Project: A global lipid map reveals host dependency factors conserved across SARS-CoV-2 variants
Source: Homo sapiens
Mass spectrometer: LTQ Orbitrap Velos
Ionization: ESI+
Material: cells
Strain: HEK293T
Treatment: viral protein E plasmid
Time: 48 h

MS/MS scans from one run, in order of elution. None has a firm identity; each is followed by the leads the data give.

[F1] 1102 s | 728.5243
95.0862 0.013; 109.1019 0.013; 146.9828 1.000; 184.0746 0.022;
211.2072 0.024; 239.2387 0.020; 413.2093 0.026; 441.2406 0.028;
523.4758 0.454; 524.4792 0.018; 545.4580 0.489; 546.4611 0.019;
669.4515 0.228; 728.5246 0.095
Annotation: Likely formula C38H76NO8P ([M+Na]+, ion C38H76NNaO8P+). Likely class: Glycerophospholipids. Estimated probability 0.90.
Assigned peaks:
  m/z 728.5246 C38H76NNaO8P+ precursor
  m/z 669.4515 C35H67NaO8P+ (loss of C3H9N)
  m/z 523.4758 C33H63O4+
  m/z 146.9828 C2H5NaO4P+

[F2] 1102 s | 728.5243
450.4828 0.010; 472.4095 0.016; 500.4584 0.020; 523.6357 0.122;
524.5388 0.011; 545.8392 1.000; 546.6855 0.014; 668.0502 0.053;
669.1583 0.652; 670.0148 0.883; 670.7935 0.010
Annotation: Composition C38H76NNaO8P+; not identified further. A better scan would help confirm this. Some main peaks are unassigned, so the spectrum may be mixed.

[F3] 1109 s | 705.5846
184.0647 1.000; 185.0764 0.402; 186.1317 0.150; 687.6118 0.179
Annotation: Best ion formula, uncertain: C47H77O4+. A better scan would help confirm this. Some main peaks are unassigned, so the spectrum may be mixed.

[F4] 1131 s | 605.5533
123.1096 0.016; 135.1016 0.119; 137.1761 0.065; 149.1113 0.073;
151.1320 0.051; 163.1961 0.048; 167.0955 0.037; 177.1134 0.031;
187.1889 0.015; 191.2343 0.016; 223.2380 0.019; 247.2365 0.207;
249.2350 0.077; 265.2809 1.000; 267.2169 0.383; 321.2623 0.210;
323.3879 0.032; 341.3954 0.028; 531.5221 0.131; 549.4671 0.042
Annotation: Best ion formula, uncertain: C39H73O4+. A better scan would help confirm this. Some main peaks are unassigned, so the spectrum may be mixed.

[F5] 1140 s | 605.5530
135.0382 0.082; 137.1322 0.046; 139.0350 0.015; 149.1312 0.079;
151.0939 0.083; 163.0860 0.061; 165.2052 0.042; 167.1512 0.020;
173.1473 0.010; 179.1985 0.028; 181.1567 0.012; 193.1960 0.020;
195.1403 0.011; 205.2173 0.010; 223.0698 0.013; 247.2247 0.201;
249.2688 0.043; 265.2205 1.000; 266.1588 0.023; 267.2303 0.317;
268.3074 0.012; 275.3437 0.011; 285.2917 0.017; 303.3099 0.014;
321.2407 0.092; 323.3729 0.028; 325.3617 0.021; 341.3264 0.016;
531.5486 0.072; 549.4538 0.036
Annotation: Best ion formula, uncertain: C39H73O4+. Some main peaks are unassigned, so the spectrum may be mixed.

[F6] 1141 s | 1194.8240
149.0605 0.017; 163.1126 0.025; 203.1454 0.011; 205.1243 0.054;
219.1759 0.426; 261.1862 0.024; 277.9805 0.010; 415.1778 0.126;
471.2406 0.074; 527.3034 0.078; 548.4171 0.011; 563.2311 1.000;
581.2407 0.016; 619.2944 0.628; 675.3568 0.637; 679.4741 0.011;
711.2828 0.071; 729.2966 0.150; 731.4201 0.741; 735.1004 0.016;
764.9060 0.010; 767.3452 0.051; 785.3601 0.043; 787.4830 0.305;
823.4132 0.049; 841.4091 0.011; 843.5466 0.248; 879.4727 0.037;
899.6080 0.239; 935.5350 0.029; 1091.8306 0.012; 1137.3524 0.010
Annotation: Best ion formula, uncertain: C73H112NO12+. Estimated probability 0.35.
Assigned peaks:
  m/z 899.6080 C56H83O9+
  m/z 843.5466 C52H75O9+
  m/z 787.4830 C48H67O9+
  m/z 785.3601 C45H53O12+
  m/z 731.4201 C44H59O9+
  m/z 729.2966 C41H45O12+
  m/z 675.3568 C40H51O9+
  m/z 471.2406 C27H35O7+
  m/z 415.1778 C23H27O7+
  m/z 219.1759 C15H23O+
  m/z 205.1243 C13H17O2+

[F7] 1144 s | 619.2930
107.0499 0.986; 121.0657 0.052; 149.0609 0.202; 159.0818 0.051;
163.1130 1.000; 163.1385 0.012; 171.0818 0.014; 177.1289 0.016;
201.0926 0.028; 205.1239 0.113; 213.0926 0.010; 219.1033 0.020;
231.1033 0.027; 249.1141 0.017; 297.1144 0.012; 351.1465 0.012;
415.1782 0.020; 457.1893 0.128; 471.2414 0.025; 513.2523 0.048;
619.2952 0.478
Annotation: Candidate ion formulas, none certain: C36H43O9+ (score 0.71, explains 98%). If right, neutral C36H42O9, [M+H]+. Assuming C36H43O9+: fragment formulas: 513.2523 C29H37O8+, 457.1893 C25H29O8+, 205.1239 C13H17O2+, 163.1130 C11H15O+, 159.0818 C11H11O+, 149.0609 C9H9O2+, 121.0657 C8H9O+, 107.0499 C7H7O+.

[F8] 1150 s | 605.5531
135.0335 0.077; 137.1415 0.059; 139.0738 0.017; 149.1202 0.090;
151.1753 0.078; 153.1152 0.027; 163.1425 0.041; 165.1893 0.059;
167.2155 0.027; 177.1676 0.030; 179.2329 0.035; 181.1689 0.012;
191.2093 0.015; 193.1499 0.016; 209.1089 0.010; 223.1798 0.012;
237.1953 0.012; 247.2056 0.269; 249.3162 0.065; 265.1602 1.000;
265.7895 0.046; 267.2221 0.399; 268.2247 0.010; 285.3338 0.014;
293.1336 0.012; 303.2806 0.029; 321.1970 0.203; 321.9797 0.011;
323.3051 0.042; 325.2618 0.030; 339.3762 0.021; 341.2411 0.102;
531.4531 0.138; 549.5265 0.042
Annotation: Best ion formula, uncertain: C39H73O4+.

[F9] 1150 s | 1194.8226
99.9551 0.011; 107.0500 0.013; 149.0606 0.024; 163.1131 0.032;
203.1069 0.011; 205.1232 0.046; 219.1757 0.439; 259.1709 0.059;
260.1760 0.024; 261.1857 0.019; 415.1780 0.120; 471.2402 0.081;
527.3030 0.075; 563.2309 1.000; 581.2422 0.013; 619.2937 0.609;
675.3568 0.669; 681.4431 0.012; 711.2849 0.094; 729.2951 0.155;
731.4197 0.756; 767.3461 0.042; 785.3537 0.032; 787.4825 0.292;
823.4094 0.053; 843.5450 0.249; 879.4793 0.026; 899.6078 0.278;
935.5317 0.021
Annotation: Best ion formula, uncertain: C73H112NO12+. Estimated probability 0.35.
Assigned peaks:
  m/z 899.6078 C56H83O9+
  m/z 843.5450 C52H75O9+
  m/z 787.4825 C48H67O9+
  m/z 731.4197 C44H59O9+
  m/z 729.2951 C41H45O12+
  m/z 675.3568 C40H51O9+
  m/z 471.2402 C27H35O7+
  m/z 415.1780 C23H27O7+
  m/z 259.1709 C17H23O2+
  m/z 219.1757 C15H23O+
  m/z 205.1232 C13H17O2+

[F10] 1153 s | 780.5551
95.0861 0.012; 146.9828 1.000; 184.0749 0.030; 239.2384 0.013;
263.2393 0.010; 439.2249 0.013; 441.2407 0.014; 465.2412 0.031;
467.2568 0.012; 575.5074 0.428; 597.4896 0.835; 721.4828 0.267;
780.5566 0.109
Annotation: Likely formula C42H80NO8P ([M+Na]+, ion C42H80NNaO8P+). Likely class: Glycerophospholipids. Estimated probability 0.83.
Assigned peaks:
  m/z 780.5566 C42H80NNaO8P+ precursor
  m/z 721.4828 C39H71NaO8P+ (loss of C3H9N)
  m/z 575.5074 C37H67O4+
  m/z 146.9828 C2H5NaO4P+

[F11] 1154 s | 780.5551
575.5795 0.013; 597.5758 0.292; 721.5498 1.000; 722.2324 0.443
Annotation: Best ion formula, uncertain: C42H80NNaO8P+. A better scan would help confirm this.

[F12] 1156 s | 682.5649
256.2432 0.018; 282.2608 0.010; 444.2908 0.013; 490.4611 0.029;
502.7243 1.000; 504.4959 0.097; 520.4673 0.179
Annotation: Composition C40H76NO7+; not identified further. A better scan would help confirm this. Some main peaks are unassigned, so the spectrum may be mixed.

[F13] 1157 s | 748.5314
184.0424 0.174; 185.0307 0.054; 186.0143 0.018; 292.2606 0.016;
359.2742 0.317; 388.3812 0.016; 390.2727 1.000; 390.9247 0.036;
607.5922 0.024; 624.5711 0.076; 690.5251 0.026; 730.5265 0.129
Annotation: Composition C43H75NO7P+; not identified further. A better scan would help confirm this.

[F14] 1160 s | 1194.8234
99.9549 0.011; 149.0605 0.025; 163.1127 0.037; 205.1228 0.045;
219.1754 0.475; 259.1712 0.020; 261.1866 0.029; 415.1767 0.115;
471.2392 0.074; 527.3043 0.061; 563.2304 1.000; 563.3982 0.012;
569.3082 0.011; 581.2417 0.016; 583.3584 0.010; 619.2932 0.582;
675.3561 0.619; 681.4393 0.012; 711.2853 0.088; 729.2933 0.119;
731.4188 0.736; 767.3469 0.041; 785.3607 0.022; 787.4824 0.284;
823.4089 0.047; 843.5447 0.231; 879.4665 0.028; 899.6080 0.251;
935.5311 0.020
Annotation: Best ion formula, uncertain: C73H112NO12+. Estimated probability 0.35.
Assigned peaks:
  m/z 899.6080 C56H83O9+
  m/z 843.5447 C52H75O9+
  m/z 787.4824 C48H67O9+
  m/z 731.4188 C44H59O9+
  m/z 729.2933 C41H45O12+
  m/z 675.3561 C40H51O9+
  m/z 471.2392 C27H35O7+
  m/z 415.1767 C23H27O7+
  m/z 219.1754 C15H23O+
  m/z 205.1228 C13H17O2+

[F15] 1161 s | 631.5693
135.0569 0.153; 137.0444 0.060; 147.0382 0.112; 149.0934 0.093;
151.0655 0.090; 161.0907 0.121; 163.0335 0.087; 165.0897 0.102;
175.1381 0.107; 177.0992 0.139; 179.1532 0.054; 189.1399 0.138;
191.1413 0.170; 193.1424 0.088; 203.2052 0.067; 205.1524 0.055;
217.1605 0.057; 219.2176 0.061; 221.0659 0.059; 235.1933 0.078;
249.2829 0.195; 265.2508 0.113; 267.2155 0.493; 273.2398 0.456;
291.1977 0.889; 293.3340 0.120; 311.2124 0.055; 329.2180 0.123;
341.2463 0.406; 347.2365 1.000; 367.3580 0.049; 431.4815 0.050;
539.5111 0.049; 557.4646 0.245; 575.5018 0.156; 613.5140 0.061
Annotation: Composition C41H75O4+; not identified further. A better scan would help confirm this.

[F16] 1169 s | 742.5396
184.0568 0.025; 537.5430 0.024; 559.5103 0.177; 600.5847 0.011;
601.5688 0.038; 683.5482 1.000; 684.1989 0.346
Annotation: Best ion formula, uncertain: C39H78NNaO8P+. A better scan would help confirm this.
